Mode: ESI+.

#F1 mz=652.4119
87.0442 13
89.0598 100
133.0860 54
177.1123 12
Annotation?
Likely HO-PEG14-OH, OCCOCCOCCOCCOCCOCCOCCOCCOCCOCCOCCOCCOCCOCCO (C28H58O15, [M+NH4]+). Class: Organooxygen compounds. Confidence 0.86. Elutes at 3.1 min.
Peak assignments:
87.0442 = C4H7O2+
89.0598 = C4H9O2+ (*CCOCCO)
133.0860 = C6H13O3+ (*CCOCCOCCO)
177.1123 = C8H17O4+ (*CCOCCOCCOCCO)
Candidates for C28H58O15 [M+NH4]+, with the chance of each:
HO-PEG14-OH, OCCOCCOCCOCCOCCOCCOCCOCCOCCOCCOCCOCCOCCOCCO, p=86%
something else, p=14%

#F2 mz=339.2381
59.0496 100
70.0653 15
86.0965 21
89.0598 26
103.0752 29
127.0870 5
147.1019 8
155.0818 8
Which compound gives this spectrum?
Small ions: 155.0818 C7H11N2O2+, 147.1019 C7H15O3+, 127.0870 C6H11N2O+, 89.0598 C4H9O2+, 86.0965 C5H12N+, 70.0653 C4H8N+, 59.0496 C3H7O+. Often a marker: 89.0598 (polyethylene glycol unit), 86.0965 (leucine or isoleucine immonium), 70.0653 (proline immonium); isomers are possible. Ranked ion formulas (unconfirmed): C17H31N4O3+ 0.49. Elutes at 3.2 min.

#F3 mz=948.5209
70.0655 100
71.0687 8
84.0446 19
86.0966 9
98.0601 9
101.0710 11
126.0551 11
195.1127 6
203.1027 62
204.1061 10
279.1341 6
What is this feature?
Small ions: 126.0551 C6H8NO2+, 101.0710 C4H9N2O+, 98.0601 C5H8NO+, 86.0966 C5H12N+, 84.0446 C4H6NO+, 70.0655 C4H8N+. Often a marker: 84.0446 (glutamate or glutamine fragment), 70.0655 (proline immonium); isomers are possible. Elutes at 2.9 min.

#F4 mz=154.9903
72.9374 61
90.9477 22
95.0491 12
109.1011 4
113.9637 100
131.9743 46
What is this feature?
Likely inorganic or metal-containing ion. Confidence 0.80. Elutes at 3.2 min.

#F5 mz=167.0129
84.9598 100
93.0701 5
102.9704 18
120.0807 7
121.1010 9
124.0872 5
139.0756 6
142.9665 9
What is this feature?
Probably not a sample metabolite as such: calcium adduct ion, CaC5H7N2O2+. Confidence 0.86. Elutes at 3.1 min.

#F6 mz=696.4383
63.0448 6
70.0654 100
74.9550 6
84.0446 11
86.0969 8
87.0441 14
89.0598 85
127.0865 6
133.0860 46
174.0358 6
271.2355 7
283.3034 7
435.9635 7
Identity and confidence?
Best ion formula, uncertain: C30H66NO16+. Confidence 0.67. Elutes at 3.2 min.
Peak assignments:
63.0448 = C2H7O2+
87.0441 = C4H7O2+
89.0598 = C4H9O2+
133.0860 = C6H13O3+

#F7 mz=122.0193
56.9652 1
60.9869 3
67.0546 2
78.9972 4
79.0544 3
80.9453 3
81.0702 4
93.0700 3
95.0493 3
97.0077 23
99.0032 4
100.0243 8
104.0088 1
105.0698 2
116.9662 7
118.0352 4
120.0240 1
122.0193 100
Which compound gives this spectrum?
No confident match or formula. Elutes at 3.0 min.

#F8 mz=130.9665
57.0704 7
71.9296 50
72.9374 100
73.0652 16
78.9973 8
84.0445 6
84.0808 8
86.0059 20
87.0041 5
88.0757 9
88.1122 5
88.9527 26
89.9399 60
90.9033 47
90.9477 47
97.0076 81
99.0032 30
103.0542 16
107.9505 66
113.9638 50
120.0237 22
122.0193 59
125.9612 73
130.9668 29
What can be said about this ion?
Probably not a sample metabolite as such: iron adduct ion, FeC2H5NO2+. Confidence 0.97. Elutes at 3.2 min.

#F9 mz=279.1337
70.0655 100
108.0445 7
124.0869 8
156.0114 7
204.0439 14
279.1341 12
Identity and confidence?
Likely prolyltyrosine, O=C(O)C(Cc1ccc(O)cc1)NC(=O)C1CCCN1 or a close isomer (C14H18N2O4, [M+H]+). Class: Carboxylic acids and derivatives. Confidence 0.72. Elutes at 2.9 min.
Peak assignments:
70.0655 = C4H8N+
108.0445 = C6H6NO+ (C8H13NO3 lost)
279.1341 = C14H19N2O4+ (precursor)
Candidates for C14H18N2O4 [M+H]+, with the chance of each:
prolyltyrosine, O=C(O)C(Cc1ccc(O)cc1)NC(=O)C1CCCN1, p=72%
something else, p=28%

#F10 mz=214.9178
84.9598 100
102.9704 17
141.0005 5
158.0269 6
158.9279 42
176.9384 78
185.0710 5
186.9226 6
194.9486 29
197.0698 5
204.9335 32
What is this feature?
Likely inorganic or metal-containing ion. Confidence 0.80. Elutes at 3.0 min.

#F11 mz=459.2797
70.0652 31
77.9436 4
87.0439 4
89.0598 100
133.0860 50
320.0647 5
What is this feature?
Small ions: 133.0860 C6H13O3+, 89.0598 C4H9O2+, 70.0652 C4H8N+. Often a marker: 133.0860 (polyethylene glycol unit), 89.0598 (polyethylene glycol unit), 70.0652 (proline immonium); isomers are possible. Elutes at 3.1 min.

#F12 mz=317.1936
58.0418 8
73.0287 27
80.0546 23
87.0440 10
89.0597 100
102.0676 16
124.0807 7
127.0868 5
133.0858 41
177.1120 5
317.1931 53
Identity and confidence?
Ion C14H30NaO6+, likely [M+Na]+ of C14H30O6; structure open. This ion alone may not settle the call. Confidence 0.72. Elutes at 3.1 min.
Peak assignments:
73.0287 = C3H5O2+
87.0440 = C4H7O2+
89.0597 = C4H9O2+
133.0858 = C6H13O3+ (C8H17NaO3 lost)
177.1120 = C8H17O4+ (C6H13NaO2 lost)
317.1931 = C14H30NaO6+ (precursor)

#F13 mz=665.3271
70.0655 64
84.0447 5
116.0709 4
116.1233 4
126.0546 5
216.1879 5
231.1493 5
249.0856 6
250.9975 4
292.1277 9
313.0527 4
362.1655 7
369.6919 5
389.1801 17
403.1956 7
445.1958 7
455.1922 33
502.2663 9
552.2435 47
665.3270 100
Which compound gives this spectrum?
Ion C32H46N6NaO8+, likely [M+Na]+ of C32H46N6O8; structure open. Class: Polypeptides. This scan alone may not settle the call. Confidence 0.88. Elutes at 2.9 min.
Peak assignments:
70.0655 = C4H8N+
84.0447 = C4H6NO+
116.0709 = C5H10NO2+
126.0546 = C6H8NO2+
231.1493 = C14H19N2O+
665.3270 = C32H46N6NaO8+ (precursor)
Candidates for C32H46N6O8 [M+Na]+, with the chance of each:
CCC(C)C(NC(=O)C1CCCN1C(=O)CNC(=O)C1CCCN1C(=O)C1CCCN1C(=O)C(N)Cc1ccc(O)cc1)C(=O)O (in silico), p=7%
CC(C)CC(NC(=O)C1CCCN1C(=O)CNC(=O)C1CCCN1C(=O)C1CCCN1C(=O)C(N)Cc1ccc(O)cc1)C(=O)O (in silico), p=4%
something else, p=89%

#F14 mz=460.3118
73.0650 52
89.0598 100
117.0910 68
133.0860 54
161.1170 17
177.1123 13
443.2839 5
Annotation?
Likely PEG-10EO, CCOCCOCCOCCOCCOCCOCCOCCOCCOCCO (C20H42O10, [M+NH4]+). Class: Organooxygen compounds. Confidence 0.74. Elutes at 3.2 min.
Peak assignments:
73.0650 = C4H9O+ (*CCOCC)
89.0598 = C4H9O2+
117.0910 = C6H13O2+ (*CCOCCOCC)
133.0860 = C6H13O3+
161.1170 = C8H17O3+ (*CCOCCOCCOCC)
177.1123 = C8H17O4+
443.2839 = C20H43O10+ (NH3 lost)
Candidates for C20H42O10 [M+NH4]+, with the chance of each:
PEG-10EO, CCOCCOCCOCCOCCOCCOCCOCCOCCOCCO, p=74%
something else, p=26%

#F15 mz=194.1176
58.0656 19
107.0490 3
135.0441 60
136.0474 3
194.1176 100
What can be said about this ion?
Tentatively (4-carboxyphenyl)methyl-trimethylazanium, C[N+](C)(C)Cc1ccc(C(=O)O)cc1 (C11H16NO2, [M]+). Confidence 0.58. Elutes at 3.2 min.
Peak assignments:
58.0656 = C3H8N+ (C8H8O2 lost)
107.0490 = C7H7O+ (C4H9NO lost)
135.0441 = C8H7O2+ (C3H9N lost)
194.1176 = C11H16NO2+ (precursor)
Candidates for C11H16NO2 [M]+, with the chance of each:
(4-carboxyphenyl)methyl-trimethylazanium, C[N+](C)(C)Cc1ccc(C(=O)O)cc1, p=58%
(3-carboxyphenyl)methyl-trimethylazanium, C[N+](C)(C)Cc1cccc(C(=O)O)c1, p=6%
something else, p=36%

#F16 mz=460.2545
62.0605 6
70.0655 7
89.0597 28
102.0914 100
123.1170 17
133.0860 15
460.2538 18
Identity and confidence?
Ranked ion formulas (unconfirmed): C22H38NO9+ 0.79. Assuming C22H38NO9+: assigned ions: 133.0860 C6H13O3+, 123.1170 C9H15+, 89.0597 C4H9O2+. Elutes at 3.1 min.

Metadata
Source: Homo sapiens
Acquired on: Q Exactive
Preparation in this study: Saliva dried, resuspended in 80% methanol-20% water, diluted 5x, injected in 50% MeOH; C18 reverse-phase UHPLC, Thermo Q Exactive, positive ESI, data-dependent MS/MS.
Run details: material: saliva; time: 16:00 h; extract: 80% methanol
Project: SEED - Saliva Dataset
MassIVE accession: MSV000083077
